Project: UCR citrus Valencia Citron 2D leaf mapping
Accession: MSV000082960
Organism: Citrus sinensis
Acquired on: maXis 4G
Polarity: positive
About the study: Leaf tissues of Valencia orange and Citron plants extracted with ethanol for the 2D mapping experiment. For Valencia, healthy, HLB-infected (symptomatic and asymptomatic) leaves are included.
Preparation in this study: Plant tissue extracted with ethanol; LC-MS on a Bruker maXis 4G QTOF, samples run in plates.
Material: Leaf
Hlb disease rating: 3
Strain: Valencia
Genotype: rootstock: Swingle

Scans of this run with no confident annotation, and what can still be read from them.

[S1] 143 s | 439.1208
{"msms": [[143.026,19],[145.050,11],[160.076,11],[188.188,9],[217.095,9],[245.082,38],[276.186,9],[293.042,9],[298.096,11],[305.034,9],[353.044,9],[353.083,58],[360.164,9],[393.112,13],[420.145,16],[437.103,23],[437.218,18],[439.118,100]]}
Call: Composition C18H24NaO11+; not identified further. This scan alone may not settle the call.

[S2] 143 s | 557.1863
{"msms": [[147.046,11],[167.067,9],[175.035,16],[200.071,11],[200.100,10],[203.070,9,"C12H11O3+"],[213.089,17,"C14H13O2+"],[227.071,24,"C14H11O3+"],[245.079,100,"C14H13O4+"],[246.083,42],[247.095,19,"C14H15O4+"],[273.070,12],[323.066,9],[407.130,91,"C20H23O9+"],[453.203,9],[511.168,12],[538.039,9],[555.187,15]]}
Call: Likely formula C25H32O14 ([M+H]+, ion C25H33O14+). This scan alone may not settle the call. (p = 0.92).
Ranked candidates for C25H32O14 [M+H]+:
  CC1(C)Oc2ccc3ccc(=O)oc3c2C(OC2OCC(O)C(O)C2O)C1OC1OC(CO)C(O)C(O)C1O (in silico) (8%)
  CC1(C)Oc2ccc3ccc(=O)oc3c2C(O)C1OC1OC(COC2OCC(O)(CO)C2O)C(O)C(O)C1O (6%)
  CC(C)(OC1OC(COC2OCC(O)(CO)C2O)C(O)C(O)C1O)C1Oc2ccc3ccc(=O)oc3c2C1O (4%)
  something else (82%)

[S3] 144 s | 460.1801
{"msms": [[85.028,9,"C4H5O2+"],[117.069,5,"C9H9+"],[134.059,36,"C8H8NO+"],[135.062,12],[147.058,6],[152.070,100,"C8H10NO2+"],[153.070,13,"C12H9+"],[159.115,26,"C12H15+"],[177.127,6,"C12H17O+"],[185.095,5,"C13H13O+"],[203.052,9,"C8H11O6+"],[229.086,5,"C14H13O3+"],[277.179,5,"C17H25O3+"],[298.132,5],[299.087,5,"C17H15O5+"],[457.240,69],[458.178,18],[458.240,35]]}
Call: Best ion formula, uncertain: C20H30NO11+. (p = 0.83)
